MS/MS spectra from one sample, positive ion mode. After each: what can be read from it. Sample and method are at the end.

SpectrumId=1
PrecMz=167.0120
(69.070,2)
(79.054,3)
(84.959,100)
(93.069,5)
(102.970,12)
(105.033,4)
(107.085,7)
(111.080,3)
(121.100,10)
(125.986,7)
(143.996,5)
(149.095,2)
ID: Probably not a sample metabolite as such: calcium adduct ion, CaC5H7N2O2+. Confidence 0.76. Observed at 9.1 min.

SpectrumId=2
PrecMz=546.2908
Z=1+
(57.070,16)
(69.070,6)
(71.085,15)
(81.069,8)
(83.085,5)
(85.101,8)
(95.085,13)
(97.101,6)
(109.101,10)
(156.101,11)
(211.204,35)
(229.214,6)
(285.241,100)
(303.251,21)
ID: Tentatively the lipid SQMG 14:0 (C23H44O11S, [M+NH4]+). Confidence 0.64. Observed at 9.1 min.
Peaks: 303.251: C17H35O4+ | 285.241: C17H33O3+ | 211.204: C14H27O+ | 156.101: C8H14NO2+ | 109.101: C8H13+ | 97.101: C7H13+ | 95.085: C7H11+ | 85.101: C6H13+ | 83.085: C6H11+ | 81.069: C6H9+ | 71.085: C5H11+ | 69.070: C5H9+ | 57.070: C4H9+

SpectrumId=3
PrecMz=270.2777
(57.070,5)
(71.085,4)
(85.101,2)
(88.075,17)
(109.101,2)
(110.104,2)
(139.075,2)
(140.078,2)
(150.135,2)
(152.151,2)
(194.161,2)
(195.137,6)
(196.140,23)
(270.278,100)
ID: C17H36NO+; most likely C17H35NO as [M+H]+. No structure assigned. Observed at 9.2 min.

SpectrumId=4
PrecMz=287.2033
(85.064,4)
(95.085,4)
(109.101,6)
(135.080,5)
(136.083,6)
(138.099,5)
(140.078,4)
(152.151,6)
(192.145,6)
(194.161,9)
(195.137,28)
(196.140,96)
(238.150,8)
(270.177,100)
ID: Ion formula probably C15H28NO4+. The selected precursor is its M+1 isotope peak. Observed at 9.2 min.

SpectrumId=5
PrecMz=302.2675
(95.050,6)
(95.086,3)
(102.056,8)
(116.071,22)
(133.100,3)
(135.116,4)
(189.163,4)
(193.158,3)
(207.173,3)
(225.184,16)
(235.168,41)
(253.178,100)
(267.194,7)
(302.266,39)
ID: Ion formula C17H36NO3+; adduct and structure open. This scan alone may not settle the call. Much of the strong signal is not assigned to this ion. Observed at 9.2 min.

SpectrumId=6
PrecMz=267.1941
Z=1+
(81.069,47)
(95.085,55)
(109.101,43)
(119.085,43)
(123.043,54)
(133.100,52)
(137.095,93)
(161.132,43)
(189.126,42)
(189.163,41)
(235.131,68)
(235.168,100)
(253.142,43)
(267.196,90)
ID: Losses from the precursor: CH4O to 235.168. Small ions: 161.132 C12H17+, 137.095 C9H13O+, 133.100 C10H13+, 123.043 C7H7O2+, 119.085 C9H11+, 109.101 C8H13+, 95.085 C7H11+, 81.069 C6H9+. Observed at 9.3 min.

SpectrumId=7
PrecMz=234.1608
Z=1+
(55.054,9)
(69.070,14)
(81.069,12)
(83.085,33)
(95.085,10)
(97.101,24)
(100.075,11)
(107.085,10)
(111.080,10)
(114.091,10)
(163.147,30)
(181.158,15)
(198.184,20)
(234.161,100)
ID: Tentatively 12-chlorododecanamide, NC(=O)CCCCCCCCCCCCl or a related isomer (C12H24ClNO, [M+H]+). Confidence 0.66. Observed at 9.3 min.
Chance of each structure for C12H24ClNO [M+H]+: 12-chlorododecanamide, NC(=O)CCCCCCCCCCCCl: 0.66 | none of these: 0.34
Peaks: 234.161: C12H25ClNO+ (precursor) | 198.184: C12H24NO+ (loss of HCl) | 114.091: C6H12NO+ | 111.080: C7H11O+ | 107.085: C8H11+ | 100.075: C5H10NO+ | 97.101: C7H13+ | 95.085: C7H11+ | 83.085: C6H11+ | 81.069: C6H9+ | 69.070: C5H9+ | 55.054: C4H7+

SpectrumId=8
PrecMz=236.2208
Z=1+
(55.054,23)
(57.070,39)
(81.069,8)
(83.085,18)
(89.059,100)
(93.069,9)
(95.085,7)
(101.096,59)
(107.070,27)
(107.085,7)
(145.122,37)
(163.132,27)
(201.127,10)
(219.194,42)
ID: [M+NH4]+ of C12H26O3, probably 1-[2-(2-butoxyethoxy)ethoxy]butane, CCCCOCCOCCOCCCC. Likely class: Organooxygen compounds. Confidence 0.74. Observed at 9.3 min.
Chance of each structure for C12H26O3 [M+NH4]+: 1-[2-(2-butoxyethoxy)ethoxy]butane, CCCCOCCOCCOCCCC: 0.74 | none of these: 0.26
Peaks: 219.194: C12H27O3+ (loss of NH3) | 163.132: C8H19O3+ (*OCCOCCOCCCC) | 107.085: C8H11+ | 107.070: C4H11O3+ | 101.096: C6H13O+ (*CCOCCCC) | 95.085: C7H11+ | 93.069: C7H9+ | 83.085: C6H11+ | 81.069: C6H9+ | 57.070: C4H9+ (*CCCC) | 55.054: C4H7+

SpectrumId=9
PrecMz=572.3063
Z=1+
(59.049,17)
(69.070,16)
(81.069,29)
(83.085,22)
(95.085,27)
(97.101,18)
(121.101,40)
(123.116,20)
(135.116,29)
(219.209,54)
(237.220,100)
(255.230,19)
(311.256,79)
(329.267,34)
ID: Likely the lipid SQMG 16:1 (C25H46O11S, [M+NH4]+). Confidence 0.77. Observed at 9.3 min.
Peaks: 329.267: C19H37O4+ | 311.256: C19H35O3+ | 255.230: C16H31O2+ | 237.220: C16H29O+ | 219.209: C16H27+ | 135.116: C10H15+ | 123.116: C9H15+ | 121.101: C9H13+ | 97.101: C7H13+ | 95.085: C7H11+ | 83.085: C6H11+ | 81.069: C6H9+ | 69.070: C5H9+ | 59.049: C3H7O+

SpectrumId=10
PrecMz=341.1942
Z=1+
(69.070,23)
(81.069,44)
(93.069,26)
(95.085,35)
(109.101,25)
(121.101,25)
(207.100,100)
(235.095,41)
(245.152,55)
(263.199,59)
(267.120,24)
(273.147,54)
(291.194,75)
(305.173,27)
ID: C18H29O6+; most likely C18H28O6 as [M+H]+. No structure assigned. Confidence 0.86. Observed at 9.3 min.
Peaks: 305.173: C18H25O4+ (loss of 2 H2O) | 273.147: C17H21O3+ (loss of CH8O3) | 263.199: C17H27O2+ (loss of CH2O4) | 245.152: C16H21O2+ (loss of C2H8O4) | 207.100: C12H15O3+ | 121.101: C9H13+ | 109.101: C8H13+ | 95.085: C7H11+ | 93.069: C7H9+ | 81.069: C6H9+ | 69.070: C5H9+

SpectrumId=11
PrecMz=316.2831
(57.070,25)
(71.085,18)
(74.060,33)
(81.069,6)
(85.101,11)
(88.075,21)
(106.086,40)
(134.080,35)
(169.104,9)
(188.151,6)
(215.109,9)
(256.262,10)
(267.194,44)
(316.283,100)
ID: Ion formula C18H38NO3+; adduct and structure open. Confidence 1.00. Observed at 9.4 min.
Peaks: 316.283: C18H38NO3+ (precursor) | 256.262: C16H34NO+ (loss of C2H4O2) | 85.101: C6H13+ | 81.069: C6H9+ | 71.085: C5H11+ | 57.070: C4H9+

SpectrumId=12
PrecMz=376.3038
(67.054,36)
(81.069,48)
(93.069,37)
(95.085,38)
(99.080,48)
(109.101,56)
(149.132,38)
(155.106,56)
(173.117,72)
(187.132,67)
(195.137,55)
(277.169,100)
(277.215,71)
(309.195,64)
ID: C20H42NO5+; most likely C20H38O5 as [M+NH4]+. No structure assigned. Likely class: Fatty Acyls. Confidence 0.93. Observed at 9.4 min.
Peaks: 277.215: C18H29O2+ (loss of C2H13NO3) | 195.137: C12H19O2+ | 187.132: C10H19O3+ | 173.117: C9H17O3+ | 155.106: C9H15O2+ | 149.132: C11H17+ | 109.101: C8H13+ | 99.080: C6H11O+ | 95.085: C7H11+ | 93.069: C7H9+ | 81.069: C6H9+ | 67.054: C5H7+

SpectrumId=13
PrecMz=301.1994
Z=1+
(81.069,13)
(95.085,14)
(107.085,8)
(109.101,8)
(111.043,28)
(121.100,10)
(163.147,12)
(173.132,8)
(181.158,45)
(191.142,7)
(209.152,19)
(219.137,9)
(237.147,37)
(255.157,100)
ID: C16H29O5+; most likely C16H28O5 as [M+H]+. No structure assigned. Confidence 0.87. Observed at 9.4 min.
Peaks: 255.157: C14H23O4+ (loss of C2H6O) | 237.147: C14H21O3+ (loss of C2H8O2) | 219.137: C14H19O2+ (loss of C2H10O3) | 209.152: C13H21O2+ (loss of C3H8O3) | 191.142: C13H19O+ | 181.158: C12H21O+ | 173.132: C13H17+ | 163.147: C12H19+ | 121.100: C9H13+ | 111.043: C6H7O2+ | 109.101: C8H13+ | 107.085: C8H11+ | 95.085: C7H11+ | 81.069: C6H9+

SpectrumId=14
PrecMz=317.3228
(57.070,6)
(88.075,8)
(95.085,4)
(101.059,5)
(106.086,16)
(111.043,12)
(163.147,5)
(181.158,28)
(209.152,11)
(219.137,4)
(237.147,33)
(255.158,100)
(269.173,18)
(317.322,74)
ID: Ion formula C19H42NO2+; adduct and structure open. The selected precursor is its M+1 isotope peak. Observed at 9.4 min.

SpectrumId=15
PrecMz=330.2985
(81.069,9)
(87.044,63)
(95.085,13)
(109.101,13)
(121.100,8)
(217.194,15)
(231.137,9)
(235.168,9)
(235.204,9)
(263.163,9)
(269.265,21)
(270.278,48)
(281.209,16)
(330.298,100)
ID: Ion formula probably C19H40NO3+. Confidence 0.72. Observed at 9.4 min.
Peaks: 330.298: C19H40NO3+ (precursor) | 270.278: C17H36NO+ (loss of C2H4O2) | 235.204: C16H27O+ (loss of C3H13NO2) | 217.194: C16H25+ | 121.100: C9H13+ | 109.101: C8H13+ | 95.085: C7H11+ | 87.044: C4H7O2+ | 81.069: C6H9+

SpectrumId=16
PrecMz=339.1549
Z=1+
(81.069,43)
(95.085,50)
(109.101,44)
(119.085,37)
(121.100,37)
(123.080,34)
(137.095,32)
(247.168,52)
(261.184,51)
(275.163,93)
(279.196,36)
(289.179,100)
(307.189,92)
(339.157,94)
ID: Small ions: 137.095 C9H13O+, 123.080 C8H11O+, 121.100 C9H13+, 119.085 C9H11+, 109.101 C8H13+, 95.085 C7H11+, 81.069 C6H9+. Observed at 9.4 min.

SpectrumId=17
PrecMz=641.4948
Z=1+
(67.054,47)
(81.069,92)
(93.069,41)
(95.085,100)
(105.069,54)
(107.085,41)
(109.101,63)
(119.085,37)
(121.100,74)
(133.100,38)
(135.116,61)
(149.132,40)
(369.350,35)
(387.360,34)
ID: C37H69O8+; most likely C37H68O8 as [M+H]+. No structure assigned. Confidence 0.89. Observed at 9.4 min.
Peaks: 387.360: C27H47O+ | 149.132: C11H17+ | 135.116: C10H15+ | 133.100: C10H13+ | 121.100: C9H13+ | 119.085: C9H11+ | 109.101: C8H13+ | 107.085: C8H11+ | 105.069: C8H9+ | 95.085: C7H11+ | 93.069: C7H9+ | 81.069: C6H9+ | 67.054: C5H7+

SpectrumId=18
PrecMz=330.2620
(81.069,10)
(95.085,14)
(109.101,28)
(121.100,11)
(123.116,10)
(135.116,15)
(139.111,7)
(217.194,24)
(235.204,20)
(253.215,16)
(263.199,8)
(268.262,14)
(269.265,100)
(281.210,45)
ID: C18H36NO4+; most likely C18H32O4 as [M+NH4]+. No structure assigned. Confidence 0.99. Observed at 9.5 min.
Peaks: 281.210: C17H29O3+ (loss of CH7NO) | 268.262: C17H34NO+ (loss of CH2O3) | 263.199: C17H27O2+ (loss of CH9NO2) | 253.215: C16H29O2+ (loss of C2H7NO2) | 235.204: C16H27O+ (loss of C2H9NO3) | 217.194: C16H25+ | 139.111: C9H15O+ | 135.116: C10H15+ | 123.116: C9H15+ | 121.100: C9H13+ | 109.101: C8H13+ | 95.085: C7H11+ | 81.069: C6H9+

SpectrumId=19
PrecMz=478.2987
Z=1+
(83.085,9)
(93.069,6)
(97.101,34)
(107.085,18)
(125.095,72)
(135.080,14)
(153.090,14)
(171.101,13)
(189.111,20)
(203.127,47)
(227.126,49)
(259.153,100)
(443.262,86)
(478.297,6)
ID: Ion formula probably C23H44NO9+. Observed at 9.5 min.
Peaks: 478.297: C23H44NO9+ (precursor) | 443.262: C23H39O8+ (loss of H2O + NH3) | 259.153: C13H23O5+ | 227.126: C12H19O4+ | 203.127: C10H19O4+ | 189.111: C9H17O4+ | 171.101: C9H15O3+ | 153.090: C9H13O2+ | 135.080: C9H11O+ | 125.095: C8H13O+ | 107.085: C8H11+ | 97.101: C7H13+ | 93.069: C7H9+ | 83.085: C6H11+

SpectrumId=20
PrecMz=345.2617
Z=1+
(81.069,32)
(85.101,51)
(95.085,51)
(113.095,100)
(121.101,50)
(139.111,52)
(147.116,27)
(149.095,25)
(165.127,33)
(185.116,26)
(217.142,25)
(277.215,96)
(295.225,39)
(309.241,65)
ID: Tentatively the lipid FA 18:1;O3 methyl ester (C19H36O5, [M+H]+). Confidence 0.54. Observed at 9.5 min.
Peaks: 309.241: C19H33O3+ (loss of 2 H2O) | 295.225: C18H31O3+ (loss of CH6O2) | 277.215: C18H29O2+ (loss of CH8O3) | 217.142: C11H21O4+ | 185.116: C10H17O3+ | 165.127: C11H17O+ | 149.095: C10H13O+ | 147.116: C11H15+ | 139.111: C9H15O+ | 121.101: C9H13+ | 113.095: C7H13O+ | 95.085: C7H11+ | 85.101: C6H13+ | 81.069: C6H9+

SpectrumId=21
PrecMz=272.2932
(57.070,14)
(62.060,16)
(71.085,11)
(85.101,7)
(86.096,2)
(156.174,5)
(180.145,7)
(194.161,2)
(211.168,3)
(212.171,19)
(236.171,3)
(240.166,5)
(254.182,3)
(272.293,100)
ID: C17H38NO+; most likely C17H37NO as [M+H]+. No structure assigned. Confidence 0.95. Observed at 9.5 min.
Peaks: 272.293: C17H38NO+ (precursor) | 156.174: C10H22N+ | 86.096: C5H12N+ | 85.101: C6H13+ | 71.085: C5H11+ | 62.060: C2H8NO+ | 57.070: C4H9+

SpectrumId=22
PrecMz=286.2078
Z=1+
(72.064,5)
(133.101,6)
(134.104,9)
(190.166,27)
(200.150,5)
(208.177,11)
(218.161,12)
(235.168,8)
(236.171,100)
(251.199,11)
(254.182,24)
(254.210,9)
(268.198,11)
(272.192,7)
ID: Losses from the precursor: H2O to 268.198, CH4O to 254.182. Observed at 9.6 min.

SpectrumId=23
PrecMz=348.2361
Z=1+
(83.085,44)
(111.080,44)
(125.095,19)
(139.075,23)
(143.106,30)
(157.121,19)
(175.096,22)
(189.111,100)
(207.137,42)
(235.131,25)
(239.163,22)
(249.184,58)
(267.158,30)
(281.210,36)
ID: C17H34NO6+; most likely C17H30O6 as [M+NH4]+. No structure assigned. Confidence 0.79. Observed at 9.6 min.
Peaks: 267.158: C15H23O4+ (loss of C2H11NO2) | 249.184: C16H25O2+ (loss of CH9NO4) | 239.163: C14H23O3+ | 235.131: C14H19O3+ | 189.111: C9H17O4+ | 175.096: C8H15O4+ | 157.121: C9H17O2+ | 143.106: C8H15O2+ | 139.075: C8H11O2+ | 125.095: C8H13O+ | 111.080: C7H11O+ | 83.085: C6H11+

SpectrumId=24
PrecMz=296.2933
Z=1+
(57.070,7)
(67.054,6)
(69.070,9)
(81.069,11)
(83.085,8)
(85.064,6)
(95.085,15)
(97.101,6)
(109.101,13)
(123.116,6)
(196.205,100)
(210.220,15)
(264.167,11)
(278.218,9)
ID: C19H38NO+; most likely C19H37NO as [M+H]+. No structure assigned. Confidence 0.84. Observed at 9.6 min.
Peaks: 210.220: C14H28N+ (loss of C5H10O) | 196.205: C13H26N+ | 123.116: C9H15+ | 109.101: C8H13+ | 97.101: C7H13+ | 95.085: C7H11+ | 85.064: C5H9O+ | 83.085: C6H11+ | 81.069: C6H9+ | 69.070: C5H9+ | 67.054: C5H7+ | 57.070: C4H9+

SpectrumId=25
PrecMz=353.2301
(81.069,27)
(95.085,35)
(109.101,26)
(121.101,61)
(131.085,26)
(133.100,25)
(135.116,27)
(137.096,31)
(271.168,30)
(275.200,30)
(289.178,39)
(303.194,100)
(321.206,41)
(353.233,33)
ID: C20H33O5+; most likely C20H32O5 as [M+H]+. No structure assigned. Confidence 0.82. Observed at 9.6 min.
Peaks: 353.233: C20H33O5+ (precursor) | 303.194: C19H27O3+ (loss of CH6O2) | 289.178: C18H25O3+ (loss of C2H8O2) | 275.200: C18H27O2+ (loss of C2H6O3) | 271.168: C18H23O2+ (loss of C2H10O3) | 137.096: C9H13O+ | 135.116: C10H15+ | 133.100: C10H13+ | 131.085: C10H11+ | 121.101: C9H13+ | 109.101: C8H13+ | 95.085: C7H11+ | 81.069: C6H9+

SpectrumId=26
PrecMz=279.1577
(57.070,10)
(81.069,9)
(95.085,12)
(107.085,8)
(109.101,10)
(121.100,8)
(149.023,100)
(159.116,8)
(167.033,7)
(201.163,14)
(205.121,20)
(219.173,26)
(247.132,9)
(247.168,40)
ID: C16H23O4+; most likely C16H22O4 as [M+H]+. No structure assigned. Likely class: Benzene and substituted derivatives. Confidence 1.00. Observed at 9.6 min.
Chance of each structure for C16H22O4 [M+H]+: MEHP, CCCCC(CC)COC(=O)c1ccccc1C(=O)O: 0.30 | Dibutyl phthalate, CCCCOC(=O)c1ccccc1C(=O)OCCCC: 0.10 | Octyl hydrogen phthalate, CCCCCCCCOC(=O)c1ccccc1C(=O)O: 0.09 | Diisobutyl phthalate, CC(C)COC(=O)c1ccccc1C(=O)OCC(C)C: 0.04 | none of these: 0.47
Peaks: 247.132: C15H19O3+ (loss of CH4O) | 205.121: C13H17O2+ (loss of C3H6O2) | 201.163: C15H21+ (loss of CH2O4) | 167.033: C8H7O4+ | 159.116: C12H15+ | 149.023: C8H5O3+ | 121.100: C9H13+ | 109.101: C8H13+ | 107.085: C8H11+ | 95.085: C7H11+ | 81.069: C6H9+ | 57.070: C4H9+

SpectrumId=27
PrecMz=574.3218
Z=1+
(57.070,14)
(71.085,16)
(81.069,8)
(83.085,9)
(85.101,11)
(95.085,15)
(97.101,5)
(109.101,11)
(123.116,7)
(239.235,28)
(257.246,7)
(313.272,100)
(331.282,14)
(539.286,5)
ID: Tentatively the lipid SQMG 16:0 (C25H48O11S, [M+NH4]+). Confidence 0.59. Observed at 9.7 min.
Peaks: 539.286: C25H47O10S+ (loss of H2O + NH3) | 331.282: C19H39O4+ | 313.272: C19H37O3+ | 257.246: C16H33O2+ | 239.235: C16H31O+ | 123.116: C9H15+ | 109.101: C8H13+ | 97.101: C7H13+ | 95.085: C7H11+ | 85.101: C6H13+ | 83.085: C6H11+ | 81.069: C6H9+ | 71.085: C5H11+ | 57.070: C4H9+

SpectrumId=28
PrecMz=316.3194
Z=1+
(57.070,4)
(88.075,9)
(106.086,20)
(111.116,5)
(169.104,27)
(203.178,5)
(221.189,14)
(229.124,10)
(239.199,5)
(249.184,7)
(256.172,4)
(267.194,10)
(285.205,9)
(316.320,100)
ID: Ion formula C19H42NO2+; adduct and structure open. Observed at 9.7 min.

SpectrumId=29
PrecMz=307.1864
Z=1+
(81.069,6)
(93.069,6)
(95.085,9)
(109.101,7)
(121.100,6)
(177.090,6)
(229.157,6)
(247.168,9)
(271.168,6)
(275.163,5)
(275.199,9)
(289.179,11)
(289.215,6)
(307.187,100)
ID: C16H28NaO4+; most likely C16H28O4 as [M+Na]+. No structure assigned. This ion alone may not settle the call. Confidence 0.77. Observed at 9.8 min.
Peaks: 307.187: C16H28NaO4+ (precursor) | 247.168: C16H23O2+ (loss of H5NaO2) | 229.157: C16H21O+ (loss of H7NaO3) | 121.100: C9H13+ | 109.101: C8H13+ | 95.085: C7H11+ | 93.069: C7H9+ | 81.069: C6H9+

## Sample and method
Source given for the study: environmental samples
Preparation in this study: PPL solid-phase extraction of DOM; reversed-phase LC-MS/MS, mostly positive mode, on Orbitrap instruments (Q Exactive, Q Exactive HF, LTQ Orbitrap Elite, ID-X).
Method: laboratory 30
Material: algae extract 5% in marine DOM
Extract: PPL solid-phase extraction
Data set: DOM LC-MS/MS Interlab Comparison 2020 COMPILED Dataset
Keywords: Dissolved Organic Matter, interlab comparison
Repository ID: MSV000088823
